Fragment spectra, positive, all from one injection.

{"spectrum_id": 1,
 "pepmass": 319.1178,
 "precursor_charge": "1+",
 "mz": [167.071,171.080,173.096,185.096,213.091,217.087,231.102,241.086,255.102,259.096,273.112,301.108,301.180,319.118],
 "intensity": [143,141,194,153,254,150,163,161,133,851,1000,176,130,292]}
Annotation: Likely formula C17H18O6 ([M+H]+, ion C17H19O6+). (p = 0.85). It comes off at 476 s.
Peak formulas, by exact mass: 167.071 C9H11O3+ | 171.080 C12H11O+ | 173.096 C12H13O+ | 185.096 C13H13O+ | 213.091 C14H13O2+ | 217.087 C13H13O3+ | 231.102 C14H15O3+ | 241.086 C15H13O3+ | 255.102 C16H15O3+ | 259.096 C15H15O4+ | 273.112 C16H17O4+ | 301.108 C17H17O5+ | 319.118 precursor

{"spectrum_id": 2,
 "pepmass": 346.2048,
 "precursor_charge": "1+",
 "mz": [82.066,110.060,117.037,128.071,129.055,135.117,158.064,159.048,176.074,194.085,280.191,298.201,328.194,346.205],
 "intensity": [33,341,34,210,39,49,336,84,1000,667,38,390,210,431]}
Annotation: Best ion formula, uncertain: C17H32NO4S+. (p = 0.87). It comes off at 486 s.
Peak formulas, by exact mass: 110.060 C6H8NO+ | 128.071 C6H10NO2+ | 135.117 C10H15+ | 158.064 C7H12NOS+ | 159.048 C7H11O2S+ | 176.074 C7H14NO2S+ | 194.085 C7H16NO3S+ | 298.201 C16H28NO4+ | 346.205 precursor

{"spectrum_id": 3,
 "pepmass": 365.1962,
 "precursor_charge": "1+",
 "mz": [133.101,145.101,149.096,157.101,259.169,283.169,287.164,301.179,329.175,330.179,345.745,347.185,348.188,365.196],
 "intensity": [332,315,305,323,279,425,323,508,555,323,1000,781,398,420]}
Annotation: Likely formula C20H28O6 ([M+H]+, ion C20H29O6+). (p = 0.94). It comes off at 459 s.
Peak formulas, by exact mass: 133.101 C10H13+ | 149.096 C10H13O+ | 157.101 C12H13+ | 283.169 C19H23O2+ | 287.164 C18H23O3+ | 329.175 C20H25O4+ | 365.196 precursor

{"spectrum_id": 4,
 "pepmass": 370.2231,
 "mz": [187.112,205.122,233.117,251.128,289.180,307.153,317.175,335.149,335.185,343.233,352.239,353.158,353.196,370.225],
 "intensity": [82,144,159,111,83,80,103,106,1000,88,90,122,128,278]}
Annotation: Likely formula C19H28O6 ([M+NH4]+, ion C19H32NO6+). It comes off at 443 s.

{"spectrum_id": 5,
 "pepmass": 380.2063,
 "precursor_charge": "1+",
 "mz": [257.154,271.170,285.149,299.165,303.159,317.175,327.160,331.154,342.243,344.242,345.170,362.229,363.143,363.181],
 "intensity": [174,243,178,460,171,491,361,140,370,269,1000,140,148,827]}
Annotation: Precursor loses NH3 to 363.181, H2O + NH3 to 345.170. It comes off at 465 s.

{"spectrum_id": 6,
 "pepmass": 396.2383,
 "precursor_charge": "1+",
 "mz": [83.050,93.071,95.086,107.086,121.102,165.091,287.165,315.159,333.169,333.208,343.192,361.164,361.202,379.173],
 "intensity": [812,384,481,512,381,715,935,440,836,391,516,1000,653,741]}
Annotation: Likely formula C21H30O6 ([M+NH4]+, ion C21H34NO6+). (p = 0.97). It comes off at 495 s.
Peak formulas, by exact mass: 83.050 C5H7O+ | 93.071 C7H9+ | 95.086 C7H11+ | 107.086 C8H11+ | 121.102 C9H13+ | 165.091 C10H13O2+ | 287.165 C18H23O3+ | 315.159 C19H23O4+ | 333.208 C20H29O4+ | 343.192 C21H27O4+ | 361.202 C21H29O5+

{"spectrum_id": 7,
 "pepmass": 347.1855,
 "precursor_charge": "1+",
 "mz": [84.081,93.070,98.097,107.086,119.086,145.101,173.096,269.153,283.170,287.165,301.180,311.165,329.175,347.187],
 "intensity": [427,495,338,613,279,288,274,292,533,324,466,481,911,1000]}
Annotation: Precursor loses H2O to 329.175, 2 H2O to 311.165, CH2O2 to 301.180, CH2O2 + H2O to 283.170. By mass alone: 173.096 C12H13O+, 119.086 C9H11+, 107.086 C8H11+, 98.097 C6H12N+, 93.070 C7H9+, 84.081 C5H10N+. Possible markers: 84.081 (lysine or pipecolate immonium). It comes off at 458 s.

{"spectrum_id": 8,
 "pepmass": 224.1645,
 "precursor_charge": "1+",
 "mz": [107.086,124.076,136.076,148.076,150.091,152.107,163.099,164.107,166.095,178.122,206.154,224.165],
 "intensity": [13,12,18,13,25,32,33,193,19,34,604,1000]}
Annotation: Likely formula C13H21NO2 ([M+H]+, ion C13H22NO2+). (p = 0.85). It comes off at 482 s.
Peak formulas, by exact mass: 150.091 C9H12NO+ | 152.107 C9H14NO+ | 164.107 C10H14NO+ | 178.122 C11H16NO+ | 206.154 C13H20NO+ | 224.165 precursor

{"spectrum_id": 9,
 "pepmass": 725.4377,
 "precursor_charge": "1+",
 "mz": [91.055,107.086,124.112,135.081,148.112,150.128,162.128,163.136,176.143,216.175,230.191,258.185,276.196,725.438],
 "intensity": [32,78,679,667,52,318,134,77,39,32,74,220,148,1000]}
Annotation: By mass alone: 162.128 C11H16N+, 150.128 C10H16N+, 135.081 C9H11O+, 124.112 C8H14N+, 107.086 C8H11+. It comes off at 490 s.

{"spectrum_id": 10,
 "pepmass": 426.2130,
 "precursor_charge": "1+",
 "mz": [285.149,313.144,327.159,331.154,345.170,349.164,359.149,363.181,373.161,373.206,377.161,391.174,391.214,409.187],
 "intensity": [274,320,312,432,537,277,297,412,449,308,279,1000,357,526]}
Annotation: Likely formula C21H28O8 ([M+NH4]+, ion C21H32NO8+). (p = 0.99). It comes off at 438 s.
Peak formulas, by exact mass: 285.149 C18H21O3+ | 331.154 C19H23O5+ | 345.170 C20H25O5+ | 363.181 C20H27O6+ | 377.161 C20H25O7+ | 409.187 C21H29O8+

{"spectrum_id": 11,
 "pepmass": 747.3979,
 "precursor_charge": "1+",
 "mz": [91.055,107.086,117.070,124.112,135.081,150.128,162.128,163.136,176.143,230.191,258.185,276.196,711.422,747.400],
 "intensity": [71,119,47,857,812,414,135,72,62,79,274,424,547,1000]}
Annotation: By mass alone: 150.128 C10H16N+, 135.081 C9H11O+, 124.112 C8H14N+, 117.070 C9H9+, 107.086 C8H11+, 91.055 C7H7+. It comes off at 451 s.

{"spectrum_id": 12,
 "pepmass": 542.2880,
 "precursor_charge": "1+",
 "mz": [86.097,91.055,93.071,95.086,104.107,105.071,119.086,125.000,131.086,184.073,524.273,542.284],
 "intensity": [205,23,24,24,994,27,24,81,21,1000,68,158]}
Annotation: Ranked ion formulas (unconfirmed): C27H45NO8P+ 0.35. By mass alone: 104.107 C5H14NO+, 86.097 C5H12N+. Possible markers: 104.107 (choline). It comes off at 491 s.

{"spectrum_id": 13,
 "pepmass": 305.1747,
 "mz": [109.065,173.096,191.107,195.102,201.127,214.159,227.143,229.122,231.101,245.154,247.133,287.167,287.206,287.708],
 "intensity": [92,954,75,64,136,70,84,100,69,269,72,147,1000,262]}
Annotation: The ion is C18H25O4+. (p = 0.99). It comes off at 443 s.
Peak formulas, by exact mass: 109.065 C7H9O+ | 173.096 C12H13O+ | 191.107 C12H15O2+ | 195.102 C11H15O3+ | 201.127 C14H17O+ | 227.143 C16H19O+ | 229.122 C15H17O2+ | 231.101 C14H15O3+ | 245.154 C16H21O2+ | 247.133 C15H19O3+

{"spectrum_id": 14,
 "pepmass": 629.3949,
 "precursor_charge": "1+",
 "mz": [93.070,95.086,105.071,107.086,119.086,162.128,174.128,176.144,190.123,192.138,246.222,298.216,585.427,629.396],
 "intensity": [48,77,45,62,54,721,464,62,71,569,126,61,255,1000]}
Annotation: Ranked ion formulas (unconfirmed): C39H53N2O5+ 0.35. By mass alone: 174.128 C12H16N+, 162.128 C11H16N+, 119.086 C9H11+, 107.086 C8H11+, 105.071 C8H9+, 95.086 C7H11+, 93.070 C7H9+. It comes off at 487 s.

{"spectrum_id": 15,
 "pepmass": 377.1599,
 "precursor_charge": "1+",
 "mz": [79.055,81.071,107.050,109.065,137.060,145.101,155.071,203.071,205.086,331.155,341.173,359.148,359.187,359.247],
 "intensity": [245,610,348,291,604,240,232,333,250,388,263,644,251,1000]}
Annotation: Precursor loses CH2O2 to 331.155. By mass alone: 155.071 C8H11O3+, 109.065 C7H9O+, 107.050 C7H7O+, 81.071 C6H9+, 79.055 C6H7+. It comes off at 438 s.

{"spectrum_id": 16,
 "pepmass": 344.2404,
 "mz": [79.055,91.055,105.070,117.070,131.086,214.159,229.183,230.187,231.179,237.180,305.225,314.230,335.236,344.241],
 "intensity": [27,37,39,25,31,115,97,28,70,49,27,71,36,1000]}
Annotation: By mass alone: 131.086 C10H11+, 117.070 C9H9+, 105.070 C8H9+, 91.055 C7H7+, 79.055 C6H7+. Possible markers: 91.055 (benzyl or tropylium). It comes off at 474 s.

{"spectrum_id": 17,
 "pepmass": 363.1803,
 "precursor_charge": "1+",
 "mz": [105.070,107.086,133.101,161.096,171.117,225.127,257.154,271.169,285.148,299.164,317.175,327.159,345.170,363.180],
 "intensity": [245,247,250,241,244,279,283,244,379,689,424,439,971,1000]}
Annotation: Likely formula C20H26O6 ([M+H]+, ion C20H27O6+). (p = 0.92). It comes off at 439 s.
Peak formulas, by exact mass: 105.070 C8H9+ | 107.086 C8H11+ | 133.101 C10H13+ | 161.096 C11H13O+ | 171.117 C13H15+ | 225.127 C16H17O+ | 257.154 C17H21O2+ | 299.164 C19H23O3+ | 317.175 C19H25O4+ | 327.159 C20H23O4+ | 363.180 precursor

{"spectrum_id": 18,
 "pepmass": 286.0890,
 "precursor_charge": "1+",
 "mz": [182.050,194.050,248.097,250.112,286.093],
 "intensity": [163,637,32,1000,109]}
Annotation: Likely formula C11H16ClN5S ([M+H]+, ion C11H17ClN5S+). (p = 0.74). It comes off at 460 s.
Peak formulas, by exact mass: 182.050 C6H8N5S+ | 194.050 C7H8N5S+ | 250.112 C11H16N5S+ | 286.093 precursor

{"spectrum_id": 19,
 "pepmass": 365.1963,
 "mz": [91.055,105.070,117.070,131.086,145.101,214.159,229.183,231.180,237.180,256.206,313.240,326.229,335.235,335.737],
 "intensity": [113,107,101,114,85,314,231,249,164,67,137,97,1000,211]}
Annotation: The ion is C20H29O6+. This scan alone may not settle the call. It comes off at 484 s.

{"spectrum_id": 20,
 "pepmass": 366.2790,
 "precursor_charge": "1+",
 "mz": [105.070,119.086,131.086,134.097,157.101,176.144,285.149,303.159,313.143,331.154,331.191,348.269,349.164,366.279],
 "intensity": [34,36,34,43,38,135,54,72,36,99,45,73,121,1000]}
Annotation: Precursor loses H2O to 348.269. By mass alone: 134.097 C9H12N+, 131.086 C10H11+, 119.086 C9H11+, 105.070 C8H9+. It comes off at 454 s.

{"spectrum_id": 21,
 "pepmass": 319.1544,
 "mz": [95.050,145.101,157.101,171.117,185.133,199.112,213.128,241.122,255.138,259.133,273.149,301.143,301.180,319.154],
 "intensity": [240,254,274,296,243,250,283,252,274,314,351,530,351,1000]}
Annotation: Likely formula C18H22O5 ([M+H]+, ion C18H23O5+). (p = 0.86). It comes off at 460 s.
Peak formulas, by exact mass: 95.050 C6H7O+ | 157.101 C12H13+ | 171.117 C13H15+ | 185.133 C14H17+ | 199.112 C14H15O+ | 213.128 C15H17O+ | 255.138 C17H19O2+ | 273.149 C17H21O3+ | 319.154 precursor

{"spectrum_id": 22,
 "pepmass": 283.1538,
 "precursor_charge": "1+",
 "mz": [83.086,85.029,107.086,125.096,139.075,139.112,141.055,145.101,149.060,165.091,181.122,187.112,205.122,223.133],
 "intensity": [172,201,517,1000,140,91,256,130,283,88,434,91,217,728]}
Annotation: Likely formula C15H22O5 ([M+H]+, ion C15H23O5+). (p = 0.89). It comes off at 475 s.
Peak formulas, by exact mass: 83.086 C6H11+ | 85.029 C4H5O2+ | 107.086 C8H11+ | 125.096 C8H13O+ | 139.075 C8H11O2+ | 139.112 C9H15O+ | 141.055 C7H9O3+ | 149.060 C9H9O2+ | 165.091 C10H13O2+ | 181.122 C11H17O2+ | 187.112 C13H15O+ | 205.122 C13H17O2+ | 223.133 C13H19O3+

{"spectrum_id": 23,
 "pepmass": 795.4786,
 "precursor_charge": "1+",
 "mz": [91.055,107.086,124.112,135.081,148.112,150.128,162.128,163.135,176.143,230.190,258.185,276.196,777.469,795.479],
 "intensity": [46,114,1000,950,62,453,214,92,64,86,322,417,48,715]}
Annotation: By mass alone: 150.128 C10H16N+, 148.112 C10H14N+, 135.081 C9H11O+, 124.112 C8H14N+, 107.086 C8H11+. It comes off at 474 s.

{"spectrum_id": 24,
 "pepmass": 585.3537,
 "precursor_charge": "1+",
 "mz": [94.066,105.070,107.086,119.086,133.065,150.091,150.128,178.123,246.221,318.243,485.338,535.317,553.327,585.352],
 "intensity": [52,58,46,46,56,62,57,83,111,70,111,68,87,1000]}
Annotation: By mass alone: 150.128 C10H16N+, 150.091 C9H12NO+, 119.086 C9H11+, 107.086 C8H11+, 105.070 C8H9+, 94.066 C6H8N+. It comes off at 442 s.

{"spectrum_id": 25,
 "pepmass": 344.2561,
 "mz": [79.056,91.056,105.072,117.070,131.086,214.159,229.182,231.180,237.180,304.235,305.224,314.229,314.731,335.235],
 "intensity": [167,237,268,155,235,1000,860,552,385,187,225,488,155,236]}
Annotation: By mass alone: 131.086 C10H11+, 117.070 C9H9+. It comes off at 452 s.

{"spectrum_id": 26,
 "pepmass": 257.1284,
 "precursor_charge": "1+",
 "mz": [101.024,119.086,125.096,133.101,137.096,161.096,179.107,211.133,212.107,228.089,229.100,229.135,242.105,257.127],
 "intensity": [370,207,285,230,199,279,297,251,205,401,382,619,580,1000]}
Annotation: Precursor loses CO to 229.135, CH3NO to 212.107. By mass alone: 137.096 C9H13O+, 133.101 C10H13+, 125.096 C8H13O+, 119.086 C9H11+. It comes off at 441 s.

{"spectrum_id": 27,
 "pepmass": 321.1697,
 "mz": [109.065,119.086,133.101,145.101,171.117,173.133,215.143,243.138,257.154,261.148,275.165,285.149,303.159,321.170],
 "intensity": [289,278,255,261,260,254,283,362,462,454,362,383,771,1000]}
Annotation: Likely formula C18H24O5 ([M+H]+, ion C18H25O5+). (p = 0.84). It comes off at 456 s.
Peak formulas, by exact mass: 109.065 C7H9O+ | 119.086 C9H11+ | 133.101 C10H13+ | 171.117 C13H15+ | 173.133 C13H17+ | 215.143 C15H19O+ | 243.138 C16H19O2+ | 257.154 C17H21O2+ | 275.165 C17H23O3+ | 285.149 C18H21O3+ | 303.159 C18H23O4+ | 321.170 precursor

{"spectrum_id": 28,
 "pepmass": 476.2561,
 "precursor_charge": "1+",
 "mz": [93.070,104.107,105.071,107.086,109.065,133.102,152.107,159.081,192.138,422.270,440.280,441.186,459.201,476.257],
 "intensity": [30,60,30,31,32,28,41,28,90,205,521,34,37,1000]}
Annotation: Precursor loses HCl to 440.280. By mass alone: 152.107 C9H14NO+, 133.102 C10H13+, 109.065 C7H9O+, 107.086 C8H11+, 105.071 C8H9+, 104.107 C5H14NO+, 93.070 C7H9+. It comes off at 459 s.

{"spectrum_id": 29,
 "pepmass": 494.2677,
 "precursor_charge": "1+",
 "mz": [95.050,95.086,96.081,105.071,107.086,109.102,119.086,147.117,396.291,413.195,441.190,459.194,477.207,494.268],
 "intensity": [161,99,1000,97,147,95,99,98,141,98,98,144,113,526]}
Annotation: Precursor loses H3PO4 to 396.291. By mass alone: 147.117 C11H15+, 119.086 C9H11+, 109.102 C8H13+, 107.086 C8H11+, 105.071 C8H9+, 96.081 C6H10N+, 95.086 C7H11+, 95.050 C6H7O+. It comes off at 466 s.

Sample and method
Source given for the study: environmental samples
Acquired on: Q Exactive
Preparation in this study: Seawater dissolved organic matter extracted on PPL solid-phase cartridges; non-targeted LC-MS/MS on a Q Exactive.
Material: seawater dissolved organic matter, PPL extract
Extract: PPL solid-phase extraction
Setting: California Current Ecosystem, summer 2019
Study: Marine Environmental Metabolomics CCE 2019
